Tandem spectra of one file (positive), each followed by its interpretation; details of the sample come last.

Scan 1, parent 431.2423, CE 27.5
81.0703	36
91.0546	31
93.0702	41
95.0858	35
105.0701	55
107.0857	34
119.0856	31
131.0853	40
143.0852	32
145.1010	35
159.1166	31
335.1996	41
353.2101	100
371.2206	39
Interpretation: Ion C25H35O6+, likely [M+H]+ of C25H34O6; structure open. Class: Steroids and steroid derivatives.
Fragment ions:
159.1166 = C12H15+
145.1010 = C11H13+
143.0852 = C11H11+
131.0853 = C10H11+
119.0856 = C9H11+
107.0857 = C8H11+
105.0701 = C8H9+
95.0858 = C7H11+
93.0702 = C7H9+
91.0546 = C7H7+
81.0703 = C6H9+

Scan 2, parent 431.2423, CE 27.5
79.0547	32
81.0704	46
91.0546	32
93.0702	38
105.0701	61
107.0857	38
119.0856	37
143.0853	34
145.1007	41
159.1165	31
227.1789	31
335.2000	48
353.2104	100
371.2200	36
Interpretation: Ion C25H35O6+, likely [M+H]+ of C25H34O6; structure open. Class: Steroids and steroid derivatives.
Fragment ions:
353.2104 = C23H29O3+ (loss of C2H6O3)
335.2000 = C23H27O2+ (loss of C2H8O4)
227.1789 = C17H23+
159.1165 = C12H15+
145.1007 = C11H13+
143.0853 = C11H11+
119.0856 = C9H11+
107.0857 = C8H11+
105.0701 = C8H9+
93.0702 = C7H9+
91.0546 = C7H7+
81.0704 = C6H9+
79.0547 = C6H7+

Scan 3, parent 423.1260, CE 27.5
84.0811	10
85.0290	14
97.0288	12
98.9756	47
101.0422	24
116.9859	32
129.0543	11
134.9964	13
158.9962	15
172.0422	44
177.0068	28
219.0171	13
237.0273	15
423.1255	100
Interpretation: Low-mass fragments fit 129.0543 C6H9O3+, 97.0288 C5H5O2+, 85.0290 C4H5O2+, 84.0811 C5H10N+. Formula: undetermined. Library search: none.

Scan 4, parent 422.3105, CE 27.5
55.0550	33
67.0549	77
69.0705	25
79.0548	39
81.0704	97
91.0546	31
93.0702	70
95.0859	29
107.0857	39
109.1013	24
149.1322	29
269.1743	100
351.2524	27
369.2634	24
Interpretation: The ion is C21H44NO7+.
Fragment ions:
369.2634 = C21H37O5+ (loss of 2 H2O + NH3)
351.2524 = C21H35O4+ (loss of H9NO3)
149.1322 = C11H17+
109.1013 = C8H13+
107.0857 = C8H11+
95.0859 = C7H11+
93.0702 = C7H9+
91.0546 = C7H7+
81.0704 = C6H9+
79.0548 = C6H7+
69.0705 = C5H9+
67.0549 = C5H7+
55.0550 = C4H7+

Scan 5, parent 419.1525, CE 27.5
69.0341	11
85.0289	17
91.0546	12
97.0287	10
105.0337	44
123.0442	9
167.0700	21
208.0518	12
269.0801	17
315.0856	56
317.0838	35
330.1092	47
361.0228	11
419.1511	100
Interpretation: Reads as metal adduct ion.

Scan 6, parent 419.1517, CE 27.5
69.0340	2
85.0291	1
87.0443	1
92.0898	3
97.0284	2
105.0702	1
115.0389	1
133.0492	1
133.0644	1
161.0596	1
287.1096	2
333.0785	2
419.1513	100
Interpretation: Losses from the precursor: C5H8O4 to 287.1096. Low-mass fragments fit 115.0389 C5H7O3+, 105.0702 C8H9+, 97.0284 C5H5O2+, 87.0443 C4H7O2+, 69.0340 C4H5O+. Formula: undetermined. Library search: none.

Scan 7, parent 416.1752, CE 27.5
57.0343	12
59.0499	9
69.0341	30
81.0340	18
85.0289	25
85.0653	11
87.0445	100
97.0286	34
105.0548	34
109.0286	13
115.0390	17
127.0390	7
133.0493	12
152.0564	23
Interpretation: Low-mass fragments fit 127.0390 C6H7O3+, 115.0390 C5H7O3+, 109.0286 C6H5O2+, 105.0548 C4H9O3+, 97.0286 C5H5O2+, 87.0445 C4H7O2+, 85.0653 C5H9O+, 85.0289 C4H5O2+, 81.0340 C5H5O+. Formula: undetermined. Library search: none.

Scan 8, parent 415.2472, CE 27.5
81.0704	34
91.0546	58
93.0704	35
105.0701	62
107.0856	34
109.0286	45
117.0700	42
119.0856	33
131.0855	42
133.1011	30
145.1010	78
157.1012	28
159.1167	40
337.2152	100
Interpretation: Ion C25H35O5+, likely [M+H]+ of C25H34O5; structure open.
Fragment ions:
159.1167 = C12H15+
157.1012 = C12H13+
145.1010 = C11H13+
133.1011 = C10H13+
131.0855 = C10H11+
119.0856 = C9H11+
117.0700 = C9H9+
109.0286 = C6H5O2+
107.0856 = C8H11+
105.0701 = C8H9+
93.0704 = C7H9+
91.0546 = C7H7+
81.0704 = C6H9+

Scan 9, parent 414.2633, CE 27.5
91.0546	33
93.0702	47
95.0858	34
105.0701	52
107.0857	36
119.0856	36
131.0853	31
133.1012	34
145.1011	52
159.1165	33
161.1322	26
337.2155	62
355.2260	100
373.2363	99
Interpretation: Best ion formula, uncertain: C25H36NO4+.
Fragment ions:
355.2260 = C23H31O3+ (loss of C2H5NO)
337.2155 = C23H29O2+ (loss of C2H7NO2)
161.1322 = C12H17+
159.1165 = C12H15+
145.1011 = C11H13+
133.1012 = C10H13+
131.0853 = C10H11+
119.0856 = C9H11+
107.0857 = C8H11+
105.0701 = C8H9+
95.0858 = C7H11+
93.0702 = C7H9+
91.0546 = C7H7+

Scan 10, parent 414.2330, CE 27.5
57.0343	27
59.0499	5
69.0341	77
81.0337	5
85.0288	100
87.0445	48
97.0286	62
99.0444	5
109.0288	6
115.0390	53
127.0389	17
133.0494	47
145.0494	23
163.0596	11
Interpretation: [M+NH4]+ of C17H32O10; a weak lead is hexyl 6-O-pentopyranosylhexopyranoside, CCCCCCOC1OC(COC2OCC(O)C(O)C2O)C(O)C(O)C1O or something close to it.
Fragment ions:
163.0596 = C6H11O5+
145.0494 = C6H9O4+
133.0494 = C5H9O4+
127.0389 = C6H7O3+
115.0390 = C5H7O3+
109.0288 = C6H5O2+
99.0444 = C5H7O2+
97.0286 = C5H5O2+
87.0445 = C4H7O2+
85.0288 = C4H5O2+
81.0337 = C5H5O+
69.0341 = C4H5O+
59.0499 = C3H7O+
57.0343 = C3H5O+
Possible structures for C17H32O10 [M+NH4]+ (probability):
hexyl 6-O-pentopyranosylhexopyranoside, CCCCCCOC1OC(COC2OCC(O)C(O)C2O)C(O)C(O)C1O, p=0.61
1-Hexanol arabinosylglucoside, CCCCCCOC1OC(COC2OC(CO)C(O)C2O)C(O)C(O)C1O, p=0.03
something else, p=0.36

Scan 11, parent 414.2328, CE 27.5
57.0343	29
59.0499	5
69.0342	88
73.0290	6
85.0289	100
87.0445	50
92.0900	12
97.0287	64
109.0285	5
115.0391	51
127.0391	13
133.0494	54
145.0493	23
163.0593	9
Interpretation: [M+NH4]+ of C17H32O10; a weak lead is hexyl 6-O-pentopyranosylhexopyranoside, CCCCCCOC1OC(COC2OCC(O)C(O)C2O)C(O)C(O)C1O or something close to it.
Fragment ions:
163.0593 = C6H11O5+
145.0493 = C6H9O4+
133.0494 = C5H9O4+
127.0391 = C6H7O3+
115.0391 = C5H7O3+
109.0285 = C6H5O2+
97.0287 = C5H5O2+
87.0445 = C4H7O2+
85.0289 = C4H5O2+
73.0290 = C3H5O2+
69.0342 = C4H5O+
59.0499 = C3H7O+
57.0343 = C3H5O+
Possible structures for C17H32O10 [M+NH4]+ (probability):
hexyl 6-O-pentopyranosylhexopyranoside, CCCCCCOC1OC(COC2OCC(O)C(O)C2O)C(O)C(O)C1O, p=0.61
1-Hexanol arabinosylglucoside, CCCCCCOC1OC(COC2OC(CO)C(O)C2O)C(O)C(O)C1O, p=0.03
something else, p=0.36

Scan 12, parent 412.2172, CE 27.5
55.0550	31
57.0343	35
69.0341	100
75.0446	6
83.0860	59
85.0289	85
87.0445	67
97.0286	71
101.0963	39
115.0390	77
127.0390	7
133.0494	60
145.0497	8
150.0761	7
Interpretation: [M+NH4]+ of C17H30O10; a weak lead is CC(C)=CCCOC1OC(COC2OCC(O)(CO)C2O)C(O)C(O)C1O or something close to it. Class: Fatty Acyls.
Fragment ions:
150.0761 = C5H12NO4+
145.0497 = C6H9O4+
133.0494 = C5H9O4+
127.0390 = C6H7O3+
115.0390 = C5H7O3+
101.0963 = C6H13O+
97.0286 = C5H5O2+
87.0445 = C4H7O2+
85.0289 = C4H5O2+
83.0860 = C6H11+
75.0446 = C3H7O2+
69.0341 = C4H5O+
57.0343 = C3H5O+
55.0550 = C4H7+

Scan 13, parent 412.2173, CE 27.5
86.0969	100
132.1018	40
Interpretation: Best ion formula, uncertain: C17H34NO10+.
Fragment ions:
132.1018 = C6H14NO2+
86.0969 = C5H12N+
Possible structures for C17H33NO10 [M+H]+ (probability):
alpha-Rhap-(1->3)-GlcpO[CH2]5NH2, CC1OC(OC2C(O)C(CO)OC(OCCCCCN)C2O)C(O)C(O)C1O, p=0.34
NCCCCCOC1OC(CO)C(O)C(OC(O)C(O)C=CC(O)CO)C1O, p=0.04
something else, p=0.62

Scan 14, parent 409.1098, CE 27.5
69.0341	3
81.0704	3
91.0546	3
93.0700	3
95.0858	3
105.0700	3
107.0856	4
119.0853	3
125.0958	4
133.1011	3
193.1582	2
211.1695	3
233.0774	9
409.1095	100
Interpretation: Losses from the precursor: C6H8O6 to 233.0774. Low-mass fragments fit 133.1011 C10H13+, 125.0958 C8H13O+, 119.0853 C9H11+, 107.0856 C8H11+, 105.0700 C8H9+, 95.0858 C7H11+, 93.0700 C7H9+, 91.0546 C7H7+, 81.0704 C6H9+, 69.0341 C4H5O+. Formula: undetermined. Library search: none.

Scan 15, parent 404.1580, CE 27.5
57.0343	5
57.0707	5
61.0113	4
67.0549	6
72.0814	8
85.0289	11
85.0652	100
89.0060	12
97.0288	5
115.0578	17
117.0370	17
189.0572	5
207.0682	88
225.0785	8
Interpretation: Low-mass fragments fit 85.0652 C5H9O+, 85.0289 C4H5O2+. Ranked ion formulas (unconfirmed): C14H30NO10S+ 0.12. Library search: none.

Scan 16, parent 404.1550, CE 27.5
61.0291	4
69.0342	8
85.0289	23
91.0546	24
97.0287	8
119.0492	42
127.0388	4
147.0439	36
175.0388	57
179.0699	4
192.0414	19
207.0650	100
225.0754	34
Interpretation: [M+NH4]+ of C17H22O10; a weak lead is Sinapic acid O-glucoside, COc1cc(C=CC(=O)O)cc(OC)c1OC1OC(CO)C(O)C(O)C1O or something close to it.
Fragment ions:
225.0754 = C11H13O5+
207.0650 = C11H11O4+
192.0414 = C10H8O4+•
179.0699 = C10H11O3+
175.0388 = C10H7O3+
147.0439 = C9H7O2+
127.0388 = C6H7O3+
119.0492 = C8H7O+
97.0287 = C5H5O2+
91.0546 = C7H7+
85.0289 = C4H5O2+
69.0342 = C4H5O+
61.0291 = C2H5O2+
Possible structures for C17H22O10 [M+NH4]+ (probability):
Sinapic acid O-glucoside, COc1cc(C=CC(=O)O)cc(OC)c1OC1OC(CO)C(O)C(O)C1O, p=0.44
Sinapoylhexoside, COc1cc(C=CC(=O)OC2OC(CO)C(O)C(O)C2O)cc(OC)c1O, p=0.40
something else, p=0.16

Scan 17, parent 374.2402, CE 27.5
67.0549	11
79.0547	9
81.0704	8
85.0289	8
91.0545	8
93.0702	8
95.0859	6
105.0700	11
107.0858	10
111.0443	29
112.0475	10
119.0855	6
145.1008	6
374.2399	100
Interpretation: Low-mass fragments fit 145.1008 C11H13+, 119.0855 C9H11+, 111.0443 C6H7O2+, 107.0858 C8H11+, 105.0700 C8H9+, 95.0859 C7H11+, 93.0702 C7H9+, 91.0545 C7H7+, 85.0289 C4H5O2+, 81.0704 C6H9+, 79.0547 C6H7+. Formula: undetermined. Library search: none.

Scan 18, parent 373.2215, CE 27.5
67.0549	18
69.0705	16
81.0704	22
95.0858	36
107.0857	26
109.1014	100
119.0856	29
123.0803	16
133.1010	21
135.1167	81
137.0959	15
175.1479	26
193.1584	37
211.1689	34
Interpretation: Ion C19H33O7+, likely [M+H]+ of C19H32O7; structure open. Class: Fatty Acyls.
Fragment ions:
211.1689 = C13H23O2+
193.1584 = C13H21O+
175.1479 = C13H19+
137.0959 = C9H13O+
135.1167 = C10H15+
133.1010 = C10H13+
123.0803 = C8H11O+
119.0856 = C9H11+
109.1014 = C8H13+
107.0857 = C8H11+
95.0858 = C7H11+
81.0704 = C6H9+
69.0705 = C5H9+
67.0549 = C5H7+
Possible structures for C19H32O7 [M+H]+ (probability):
CC1=CC(=O)CC(C)(C)C1CCC(C)OC1OC(CO)C(O)C(O)C1O, p=0.12
something else, p=0.88

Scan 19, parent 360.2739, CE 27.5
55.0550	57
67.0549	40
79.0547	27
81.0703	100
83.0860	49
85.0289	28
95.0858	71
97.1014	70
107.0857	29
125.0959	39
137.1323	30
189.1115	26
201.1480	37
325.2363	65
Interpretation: Ion C19H38NO5+, likely [M+NH4]+ of C19H34O5; structure open.
Fragment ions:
201.1480 = C11H21O3+
189.1115 = C9H17O4+
137.1323 = C10H17+
125.0959 = C8H13O+
107.0857 = C8H11+
97.1014 = C7H13+
95.0858 = C7H11+
85.0289 = C4H5O2+
83.0860 = C6H11+
81.0703 = C6H9+
79.0547 = C6H7+
67.0549 = C5H7+
55.0550 = C4H7+

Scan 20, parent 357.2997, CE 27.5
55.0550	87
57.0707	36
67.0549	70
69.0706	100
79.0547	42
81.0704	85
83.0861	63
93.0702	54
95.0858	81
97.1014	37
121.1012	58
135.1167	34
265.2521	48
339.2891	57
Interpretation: Tentatively the lipid MG 18:1 (C21H40O4, [M+H]+).
Fragment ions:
339.2891 = C21H39O3+ (loss of H2O)
265.2521 = C18H33O+ (loss of C3H8O3)
135.1167 = C10H15+
121.1012 = C9H13+
97.1014 = C7H13+
95.0858 = C7H11+
93.0702 = C7H9+
83.0861 = C6H11+
81.0704 = C6H9+
79.0547 = C6H7+
69.0706 = C5H9+
67.0549 = C5H7+
57.0707 = C4H9+
55.0550 = C4H7+

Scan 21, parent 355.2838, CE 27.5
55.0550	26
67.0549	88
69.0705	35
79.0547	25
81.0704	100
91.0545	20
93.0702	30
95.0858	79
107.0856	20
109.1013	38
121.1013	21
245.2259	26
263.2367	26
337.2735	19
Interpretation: Ion C21H39O4+, likely [M+H]+ of C21H38O4; structure open.
Fragment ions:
337.2735 = C21H37O3+ (loss of H2O)
263.2367 = C18H31O+ (loss of C3H8O3)
245.2259 = C18H29+
121.1013 = C9H13+
109.1013 = C8H13+
107.0856 = C8H11+
95.0858 = C7H11+
93.0702 = C7H9+
91.0545 = C7H7+
81.0704 = C6H9+
79.0547 = C6H7+
69.0705 = C5H9+
67.0549 = C5H7+
55.0550 = C4H7+

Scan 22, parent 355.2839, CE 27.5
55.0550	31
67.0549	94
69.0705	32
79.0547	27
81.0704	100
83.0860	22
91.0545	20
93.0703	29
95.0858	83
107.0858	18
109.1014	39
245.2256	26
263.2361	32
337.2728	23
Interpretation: Ion C21H39O4+, likely [M+H]+ of C21H38O4; structure open.
Fragment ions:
337.2728 = C21H37O3+ (loss of H2O)
263.2361 = C18H31O+ (loss of C3H8O3)
245.2256 = C18H29+
109.1014 = C8H13+
107.0858 = C8H11+
95.0858 = C7H11+
93.0703 = C7H9+
91.0545 = C7H7+
83.0860 = C6H11+
81.0704 = C6H9+
79.0547 = C6H7+
69.0705 = C5H9+
67.0549 = C5H7+
55.0550 = C4H7+

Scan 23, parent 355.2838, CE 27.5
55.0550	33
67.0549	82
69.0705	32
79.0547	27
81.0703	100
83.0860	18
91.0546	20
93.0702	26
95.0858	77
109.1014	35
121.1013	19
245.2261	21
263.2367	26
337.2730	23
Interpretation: Ion C21H39O4+, likely [M+H]+ of C21H38O4; structure open.
Fragment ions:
337.2730 = C21H37O3+ (loss of H2O)
263.2367 = C18H31O+ (loss of C3H8O3)
245.2261 = C18H29+
121.1013 = C9H13+
109.1014 = C8H13+
95.0858 = C7H11+
93.0702 = C7H9+
91.0546 = C7H7+
83.0860 = C6H11+
81.0703 = C6H9+
79.0547 = C6H7+
69.0705 = C5H9+
67.0549 = C5H7+
55.0550 = C4H7+

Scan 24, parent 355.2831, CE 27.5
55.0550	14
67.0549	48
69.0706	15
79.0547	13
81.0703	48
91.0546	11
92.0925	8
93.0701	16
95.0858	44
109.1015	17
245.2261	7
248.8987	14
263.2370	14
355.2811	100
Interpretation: Low-mass fragments fit 109.1015 C8H13+, 95.0858 C7H11+, 93.0701 C7H9+, 91.0546 C7H7+, 81.0703 C6H9+, 79.0547 C6H7+. Formula: undetermined. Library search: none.

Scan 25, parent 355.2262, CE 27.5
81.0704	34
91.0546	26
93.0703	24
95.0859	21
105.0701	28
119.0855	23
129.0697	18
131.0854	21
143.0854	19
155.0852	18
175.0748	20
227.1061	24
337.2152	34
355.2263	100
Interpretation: The ion is C23H31O3+.
Fragment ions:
355.2263 = C23H31O3+ (precursor)
227.1061 = C15H15O2+
175.0748 = C11H11O2+
155.0852 = C12H11+
143.0854 = C11H11+
131.0854 = C10H11+
129.0697 = C10H9+
119.0855 = C9H11+
105.0701 = C8H9+
95.0859 = C7H11+
93.0703 = C7H9+
91.0546 = C7H7+
81.0704 = C6H9+

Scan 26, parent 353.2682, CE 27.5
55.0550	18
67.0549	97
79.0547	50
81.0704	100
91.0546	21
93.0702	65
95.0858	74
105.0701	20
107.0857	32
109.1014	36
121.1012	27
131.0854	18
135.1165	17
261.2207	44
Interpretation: Tentatively the lipid MG 18:3 (C21H36O4, [M+H]+).
Fragment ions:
261.2207 = C18H29O+ (loss of C3H8O3)
135.1165 = C10H15+
131.0854 = C10H11+
121.1012 = C9H13+
109.1014 = C8H13+
107.0857 = C8H11+
105.0701 = C8H9+
95.0858 = C7H11+
93.0702 = C7H9+
91.0546 = C7H7+
81.0704 = C6H9+
79.0547 = C6H7+
67.0549 = C5H7+
55.0550 = C4H7+

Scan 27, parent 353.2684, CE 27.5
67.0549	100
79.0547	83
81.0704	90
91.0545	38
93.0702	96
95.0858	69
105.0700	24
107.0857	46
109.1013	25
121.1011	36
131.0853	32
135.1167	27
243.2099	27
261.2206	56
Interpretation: Likely the lipid MG 18:3 (C21H36O4, [M+H]+).
Fragment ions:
261.2206 = C18H29O+ (loss of C3H8O3)
135.1167 = C10H15+
131.0853 = C10H11+
121.1011 = C9H13+
109.1013 = C8H13+
107.0857 = C8H11+
105.0700 = C8H9+
95.0858 = C7H11+
93.0702 = C7H9+
91.0545 = C7H7+
81.0704 = C6H9+
79.0547 = C6H7+
67.0549 = C5H7+

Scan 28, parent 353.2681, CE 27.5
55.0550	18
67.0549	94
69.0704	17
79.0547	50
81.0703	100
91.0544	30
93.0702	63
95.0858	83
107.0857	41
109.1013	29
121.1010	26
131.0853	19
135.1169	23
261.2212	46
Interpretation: Tentatively the lipid MG 18:3 (C21H36O4, [M+H]+).
Fragment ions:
261.2212 = C18H29O+ (loss of C3H8O3)
135.1169 = C10H15+
131.0853 = C10H11+
121.1010 = C9H13+
109.1013 = C8H13+
107.0857 = C8H11+
95.0858 = C7H11+
93.0702 = C7H9+
91.0544 = C7H7+
81.0703 = C6H9+
79.0547 = C6H7+
69.0704 = C5H9+
67.0549 = C5H7+
55.0550 = C4H7+

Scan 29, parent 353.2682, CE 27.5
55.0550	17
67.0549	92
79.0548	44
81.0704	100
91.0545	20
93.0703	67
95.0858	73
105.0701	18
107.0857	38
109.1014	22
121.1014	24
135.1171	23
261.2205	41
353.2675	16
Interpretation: Tentatively the lipid MG 18:3 (C21H36O4, [M+H]+).
Fragment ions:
353.2675 = C21H37O4+ (precursor)
135.1171 = C10H15+
121.1014 = C9H13+
109.1014 = C8H13+
107.0857 = C8H11+
105.0701 = C8H9+
95.0858 = C7H11+
93.0703 = C7H9+
91.0545 = C7H7+
81.0704 = C6H9+
79.0548 = C6H7+
67.0549 = C5H7+
55.0550 = C4H7+

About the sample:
Species named by the depositors: Crataegus pinnatifida
Acquired on: Q Exactive
Dataset: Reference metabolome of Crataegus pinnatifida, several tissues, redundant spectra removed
